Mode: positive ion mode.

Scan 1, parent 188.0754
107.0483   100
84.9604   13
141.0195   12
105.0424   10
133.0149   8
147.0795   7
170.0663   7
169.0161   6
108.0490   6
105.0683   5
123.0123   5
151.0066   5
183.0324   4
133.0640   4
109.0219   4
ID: Candidate ion formulas, none certain: C8H14NO2S+ 0.46. RT = 293 s

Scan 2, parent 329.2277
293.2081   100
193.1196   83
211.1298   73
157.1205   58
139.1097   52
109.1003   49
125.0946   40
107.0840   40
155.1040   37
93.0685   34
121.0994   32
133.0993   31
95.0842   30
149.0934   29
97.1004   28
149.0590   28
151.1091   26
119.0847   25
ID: Neutral losses: 2 H2O to 293.2081. Low-mass fragments fit 97.1004 C7H13+. RT = 297 s

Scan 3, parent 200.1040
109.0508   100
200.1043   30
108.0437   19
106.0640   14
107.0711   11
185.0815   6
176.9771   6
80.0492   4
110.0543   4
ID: Tentative composition C8H14N3O3+. A better scan would help confirm this. RT = 302 s.
Annotated peaks: 80.0492: C5H6N+ loss of C3H8N2O3 | 106.0640: C7H8N+ loss of CH6N2O3 | 107.0711: C4H11O3+ loss of C4H3N3 | 108.0437: C6H6NO+ loss of C2H8N2O2 | 200.1043: C8H14N3O3+ precursor

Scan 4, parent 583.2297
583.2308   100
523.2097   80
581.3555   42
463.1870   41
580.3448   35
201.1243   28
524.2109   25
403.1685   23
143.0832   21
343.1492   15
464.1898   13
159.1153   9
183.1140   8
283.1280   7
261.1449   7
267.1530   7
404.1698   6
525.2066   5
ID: Ion C26H40NaO13+, likely [M+Na]+ of C26H40O13; structure open. RT = 304 s

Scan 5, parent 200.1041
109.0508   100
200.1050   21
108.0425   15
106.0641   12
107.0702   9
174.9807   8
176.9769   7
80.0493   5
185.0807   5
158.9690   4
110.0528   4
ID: Tentative composition C8H14N3O3+. A better scan would help confirm this. RT = 307 s.
Annotated peaks: 80.0493: C5H6N+ loss of C3H8N2O3 | 106.0641: C7H8N+ loss of CH6N2O3 | 107.0702: C4H11O3+ loss of C4H3N3 | 200.1050: C8H14N3O3+ precursor

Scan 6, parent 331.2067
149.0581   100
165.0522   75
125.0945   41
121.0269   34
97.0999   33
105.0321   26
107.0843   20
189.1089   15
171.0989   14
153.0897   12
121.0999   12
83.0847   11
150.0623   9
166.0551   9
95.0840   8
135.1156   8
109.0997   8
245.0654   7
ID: Low-mass fragments fit 97.0999 C7H13+, 83.0847 C6H11+. RT = 314 s

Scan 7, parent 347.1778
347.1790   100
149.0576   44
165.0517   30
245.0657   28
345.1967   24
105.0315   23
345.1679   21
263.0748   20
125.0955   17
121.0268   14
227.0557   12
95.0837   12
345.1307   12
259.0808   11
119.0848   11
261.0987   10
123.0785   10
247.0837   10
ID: Unknown. RT = 315 s

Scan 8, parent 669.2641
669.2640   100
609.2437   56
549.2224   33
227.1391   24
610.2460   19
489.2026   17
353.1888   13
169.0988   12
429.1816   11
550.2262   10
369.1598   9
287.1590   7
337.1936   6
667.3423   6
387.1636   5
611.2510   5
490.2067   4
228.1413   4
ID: Neutral losses: C2H4O2 to 609.2437, C6H12O6 to 489.2026. RT = 316 s

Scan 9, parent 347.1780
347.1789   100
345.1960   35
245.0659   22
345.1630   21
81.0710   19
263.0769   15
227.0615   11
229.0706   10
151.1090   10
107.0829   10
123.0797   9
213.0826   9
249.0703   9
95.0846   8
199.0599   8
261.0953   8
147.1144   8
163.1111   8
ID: Low-mass fragments fit 81.0710 C6H9+. RT = 319 s

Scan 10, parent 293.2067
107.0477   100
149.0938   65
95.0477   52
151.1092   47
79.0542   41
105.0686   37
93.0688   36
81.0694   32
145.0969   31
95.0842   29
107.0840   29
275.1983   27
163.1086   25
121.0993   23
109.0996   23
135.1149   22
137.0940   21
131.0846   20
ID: Candidate ion formulas, none certain: C13H29N2O5+ 0.73. If right, neutral C13H28N2O5, [M+H]+. Assuming C13H29N2O5+: assigned ions: 275.1983 C13H27N2O4+, 163.1086 C6H15N2O3+, 151.1092 C5H15N2O3+, 149.0938 C5H13N2O3+, 145.0969 C6H13N2O2+, 137.0940 C4H13N2O3+, 135.1149 C5H15N2O2+, 131.0846 C10H11+, 121.0993 C4H13N2O2+, 109.0996 C8H13+, 107.0840 C8H11+, 107.0477 C7H7O+, 105.0686 C8H9+, 95.0842 C7H11+, 95.0477 C6H7O+, 93.0688 C7H9+, 81.0694 C6H9+, 79.0542 C6H7+. Neutral losses: H2O to 275.1983. RT = 325 s

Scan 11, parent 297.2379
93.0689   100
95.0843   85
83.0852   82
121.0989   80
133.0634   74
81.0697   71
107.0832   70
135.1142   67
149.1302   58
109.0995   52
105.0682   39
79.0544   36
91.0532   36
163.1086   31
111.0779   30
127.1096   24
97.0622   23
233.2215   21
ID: Neutral losses: CH2O2 + H2O to 233.2215. Low-mass fragments fit 83.0852 C6H11+. RT = 328 s

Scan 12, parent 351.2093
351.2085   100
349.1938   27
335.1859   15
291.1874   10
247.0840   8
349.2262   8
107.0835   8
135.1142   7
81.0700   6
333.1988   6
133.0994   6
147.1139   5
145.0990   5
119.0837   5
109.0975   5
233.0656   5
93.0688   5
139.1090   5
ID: Neutral losses: H2O to 333.1988, C2H4O2 to 291.1874. RT = 329 s

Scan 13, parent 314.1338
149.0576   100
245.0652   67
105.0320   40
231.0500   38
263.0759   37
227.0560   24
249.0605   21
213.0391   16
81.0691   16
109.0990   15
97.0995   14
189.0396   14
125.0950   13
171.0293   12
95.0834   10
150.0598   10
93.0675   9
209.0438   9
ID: Low-mass fragments fit 97.0995 C7H13+. RT = 337 s

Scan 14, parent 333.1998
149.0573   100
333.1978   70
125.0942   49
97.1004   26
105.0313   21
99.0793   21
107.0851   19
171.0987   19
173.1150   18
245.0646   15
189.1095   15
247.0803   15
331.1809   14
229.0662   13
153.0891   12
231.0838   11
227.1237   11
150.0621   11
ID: Low-mass fragments fit 97.1004 C7H13+. RT = 338 s

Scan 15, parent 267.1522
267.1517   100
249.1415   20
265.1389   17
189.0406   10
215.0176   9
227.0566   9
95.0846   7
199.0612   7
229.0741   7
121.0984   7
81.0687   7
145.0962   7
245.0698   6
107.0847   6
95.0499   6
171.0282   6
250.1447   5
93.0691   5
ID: Neutral losses: H2O to 249.1415. Low-mass fragments fit 145.0962 C6H13N2O2+. RT = 340 s

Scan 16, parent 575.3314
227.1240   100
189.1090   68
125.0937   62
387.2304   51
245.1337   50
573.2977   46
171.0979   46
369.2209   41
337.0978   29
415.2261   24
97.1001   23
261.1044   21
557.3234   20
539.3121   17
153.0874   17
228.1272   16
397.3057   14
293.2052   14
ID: Neutral losses: H2O to 557.3234, 2 H2O to 539.3121. Low-mass fragments fit 97.1001 C7H13+. RT = 343 s

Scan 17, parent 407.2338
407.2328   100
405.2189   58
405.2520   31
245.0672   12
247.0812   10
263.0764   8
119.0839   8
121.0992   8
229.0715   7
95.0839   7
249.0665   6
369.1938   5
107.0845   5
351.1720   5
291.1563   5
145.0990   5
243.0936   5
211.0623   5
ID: Unassigned. RT = 344 s

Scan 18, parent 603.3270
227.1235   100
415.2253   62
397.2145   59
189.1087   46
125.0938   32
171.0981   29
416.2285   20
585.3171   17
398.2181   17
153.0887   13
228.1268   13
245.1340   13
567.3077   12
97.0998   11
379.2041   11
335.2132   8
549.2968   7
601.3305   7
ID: Neutral losses: H2O to 585.3171, 2 H2O to 567.3077. Low-mass fragments fit 97.0998 C7H13+. RT = 348 s

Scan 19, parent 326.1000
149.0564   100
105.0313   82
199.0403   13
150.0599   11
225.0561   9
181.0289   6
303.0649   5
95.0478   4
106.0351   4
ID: Unknown. RT = 359 s

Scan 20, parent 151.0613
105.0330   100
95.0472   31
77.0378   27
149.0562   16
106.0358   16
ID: Ion C6H7N4O+, likely [M+H]+ of C6H6N4O; structure open. A better scan would help confirm this. RT = 360 s

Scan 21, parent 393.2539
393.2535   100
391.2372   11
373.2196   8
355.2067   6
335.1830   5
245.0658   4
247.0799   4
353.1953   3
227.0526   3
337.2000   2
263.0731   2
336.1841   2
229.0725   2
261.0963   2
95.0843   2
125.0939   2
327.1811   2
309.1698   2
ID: No confident match or formula. RT = 369 s

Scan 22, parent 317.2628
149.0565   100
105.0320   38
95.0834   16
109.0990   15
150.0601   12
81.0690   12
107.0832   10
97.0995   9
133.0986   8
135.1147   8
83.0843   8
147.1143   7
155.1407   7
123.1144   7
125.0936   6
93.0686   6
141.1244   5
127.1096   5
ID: Low-mass fragments fit 97.0995 C7H13+, 83.0843 C6H11+. RT = 371 s

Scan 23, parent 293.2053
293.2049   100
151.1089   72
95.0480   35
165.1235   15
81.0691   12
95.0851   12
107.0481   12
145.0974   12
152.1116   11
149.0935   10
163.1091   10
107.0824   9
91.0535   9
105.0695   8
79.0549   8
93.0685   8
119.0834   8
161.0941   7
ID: Candidate ion formulas, none certain: C13H29N2O5+ 0.59. If right, neutral C13H28N2O5, [M+H]+. Assuming C13H29N2O5+: assigned ions: 165.1235 C6H17N2O3+, 163.1091 C6H15N2O3+, 161.0941 C6H13N2O3+, 151.1089 C5H15N2O3+, 149.0935 C5H13N2O3+, 145.0974 C6H13N2O2+, 119.0834 C4H11N2O2+, 107.0824 C3H11N2O2+, 107.0481 C7H7O+, 105.0695 C8H9+, 95.0851 C7H11+, 95.0480 C6H7O+, 93.0685 C7H9+, 91.0535 C7H7+, 81.0691 C6H9+, 79.0549 C6H7+. RT = 373 s

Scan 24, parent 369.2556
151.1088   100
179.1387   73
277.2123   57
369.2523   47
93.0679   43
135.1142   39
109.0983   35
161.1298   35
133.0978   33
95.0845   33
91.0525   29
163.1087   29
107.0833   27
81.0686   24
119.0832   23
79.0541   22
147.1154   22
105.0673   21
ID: Unknown. RT = 379 s

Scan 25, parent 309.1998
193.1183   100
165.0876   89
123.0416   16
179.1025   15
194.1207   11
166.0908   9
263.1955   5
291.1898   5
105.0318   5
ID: Candidate ion formulas, none certain: C13H29N2O6+ 0.51. If right, neutral C13H28N2O6, [M+H]+. Assuming C13H29N2O6+: fragment formulas: 291.1898 C13H27N2O5+, 263.1955 C12H27N2O4+, 193.1183 C7H17N2O4+, 179.1025 C6H15N2O4+, 165.0876 C5H13N2O4+, 123.0416 C2H7N2O4+, 105.0318 C7H5O+. RT = 384 s

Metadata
Mass spectrometer: impact
Study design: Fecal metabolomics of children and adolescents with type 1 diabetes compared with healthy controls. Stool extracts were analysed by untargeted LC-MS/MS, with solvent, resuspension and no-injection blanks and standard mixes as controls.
This injection: method: C18 reverse phase, positive ESI, Bruker Maxis Impact; run type: blank
Project: SEED Grants - - Fecal
